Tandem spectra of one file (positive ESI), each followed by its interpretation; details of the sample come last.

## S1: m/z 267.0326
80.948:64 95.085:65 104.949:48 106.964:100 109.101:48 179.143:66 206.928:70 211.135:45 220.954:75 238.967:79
Likely inorganic or metal-containing ion. Confidence 0.80. The spectrum may be mixed. Elutes at 885 s. Energy setting: 32.

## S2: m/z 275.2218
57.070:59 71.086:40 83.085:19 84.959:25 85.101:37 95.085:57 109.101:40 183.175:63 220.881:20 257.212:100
Likely the lipid MG 12:0 (C15H30O4, [M+H]+). Confidence 0.90. Elutes at 879 s. Energy setting: 32.
Peaks:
m/z 257.212 C15H29O3+ (H2O lost)
m/z 183.175 C12H23O+ (C3H8O3 lost)
m/z 109.101 C8H13+ (C7H18O4 lost)
m/z 95.085 C7H11+ (C8H20O4 lost)
m/z 85.101 C6H13+ (C9H18O4 lost)
m/z 83.085 C6H11+ (C9H20O4 lost)
m/z 71.086 C5H11+
m/z 57.070 C4H9+

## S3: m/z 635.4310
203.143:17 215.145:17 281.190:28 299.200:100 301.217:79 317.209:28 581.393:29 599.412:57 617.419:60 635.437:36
Likely formula C40H58O6 ([M+H]+, ion C40H59O6+). Confidence 0.71. Elutes at 881 s. Energy setting: 32.
Peaks:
m/z 635.437 C40H59O6+ precursor
m/z 617.419 C40H57O5+ (H2O lost)
m/z 599.412 C40H55O4+ (2 H2O lost)
m/z 301.217 C20H29O2+
m/z 299.200 C20H27O2+
m/z 281.190 C20H25O+
m/z 203.143 C14H19O+

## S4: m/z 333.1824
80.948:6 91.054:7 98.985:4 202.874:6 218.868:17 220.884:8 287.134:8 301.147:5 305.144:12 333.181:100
Ion formula C18H30KO3+; adduct and structure open. This ion alone may not settle the call. Elutes at 905 s. Energy setting: 32.

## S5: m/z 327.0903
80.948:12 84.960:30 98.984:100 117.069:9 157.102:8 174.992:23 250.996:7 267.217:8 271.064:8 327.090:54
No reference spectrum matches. No confident formula. By mass alone: 157.102 C12H13+. Elutes at 880 s. Energy setting: 32.

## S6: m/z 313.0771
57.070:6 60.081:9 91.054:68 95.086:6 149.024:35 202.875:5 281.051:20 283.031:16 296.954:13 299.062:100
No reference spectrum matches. No confident formula. By mass alone: 95.086 C7H11+, 91.054 C7H7+, 60.081 C3H10N+, 57.070 C4H9+. The spectrum may be mixed. Elutes at 888 s. Energy setting: 32.

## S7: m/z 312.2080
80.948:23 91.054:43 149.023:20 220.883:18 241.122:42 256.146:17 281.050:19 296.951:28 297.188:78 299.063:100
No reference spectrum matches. No confident formula. Neutral losses: C4H8 to 256.146. By mass alone: 91.054 C7H7+. Elutes at 905 s. Energy setting: 32.

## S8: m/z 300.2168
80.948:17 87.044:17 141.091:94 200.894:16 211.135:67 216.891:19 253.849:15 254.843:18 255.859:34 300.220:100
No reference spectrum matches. No confident formula. By mass alone: 141.091 C8H13O2+, 87.044 C4H7O2+. Elutes at 901 s. Energy setting: 32.

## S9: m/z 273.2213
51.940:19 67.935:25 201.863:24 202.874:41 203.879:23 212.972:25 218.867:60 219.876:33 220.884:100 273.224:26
Ion formula C19H29O+; adduct and structure open. May be an in-source fragment. Much of the strong signal is not assigned to this ion. The spectrum may be mixed. Elutes at 885 s. Energy setting: 32.

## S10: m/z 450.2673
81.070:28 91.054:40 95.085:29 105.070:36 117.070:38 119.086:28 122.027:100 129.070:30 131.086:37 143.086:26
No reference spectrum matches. Tentative formulas, best first: C25H40NO4S+ (score 0.87, explains 91%). Under C25H40NO4S+: peaks explained: 143.086 C11H11+, 131.086 C10H11+, 129.070 C10H9+, 122.027 C3H8NO2S+, 119.086 C9H11+, 117.070 C9H9+, 105.070 C8H9+, 95.085 C7H11+, 91.054 C7H7+, 81.070 C6H9+. Elutes at 903 s. Energy setting: 32.

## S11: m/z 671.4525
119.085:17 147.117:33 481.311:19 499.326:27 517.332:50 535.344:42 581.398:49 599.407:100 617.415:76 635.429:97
Tentative composition C40H63O8+. Elutes at 889 s. Energy setting: 32.

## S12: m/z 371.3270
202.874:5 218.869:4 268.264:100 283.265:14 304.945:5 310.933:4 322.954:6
Tentative composition C21H43N2O3+. This scan alone may not settle the call. Confidence 0.77. Elutes at 879 s. Energy setting: 32.
Peaks:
m/z 268.264 C17H34NO+ (C4H9NO2 lost)

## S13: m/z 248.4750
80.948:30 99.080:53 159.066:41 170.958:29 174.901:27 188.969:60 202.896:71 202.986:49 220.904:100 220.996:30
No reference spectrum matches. No confident formula. The spectrum may be mixed. Elutes at 897 s. Energy setting: 32.

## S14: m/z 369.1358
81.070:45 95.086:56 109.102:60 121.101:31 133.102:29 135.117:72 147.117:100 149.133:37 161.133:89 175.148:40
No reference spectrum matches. Tentative formulas, best first: C21H22ClN2O2+ (score 0.34, explains 84%); C18H25O6S+ (score 0.23, explains 88%); C20H22N2O3P+ (score 0.11, explains 84%). By mass alone: 161.133 C12H17+, 149.133 C11H17+, 147.117 C11H15+, 135.117 C10H15+, 133.102 C10H13+, 121.101 C9H13+, 109.102 C8H13+, 95.086 C7H11+, 81.070 C6H9+. The spectrum may be mixed. Elutes at 906 s. Energy setting: 32.

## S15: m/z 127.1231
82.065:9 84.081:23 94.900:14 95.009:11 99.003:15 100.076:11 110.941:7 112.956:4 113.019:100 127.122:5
Tentative composition C7H15N2+. The call may need more than this one scan. Much of the strong signal is not assigned to this ion. The spectrum may be mixed. Elutes at 891 s. Energy setting: 32.

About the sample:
Organism or sample type: Homo sapiens
MS platform: Thermo Q Exactive HF-X Orbitrap
Birth outcome: Live birth
Material: seminal plasma
Clinical group: low semen quality
Sample: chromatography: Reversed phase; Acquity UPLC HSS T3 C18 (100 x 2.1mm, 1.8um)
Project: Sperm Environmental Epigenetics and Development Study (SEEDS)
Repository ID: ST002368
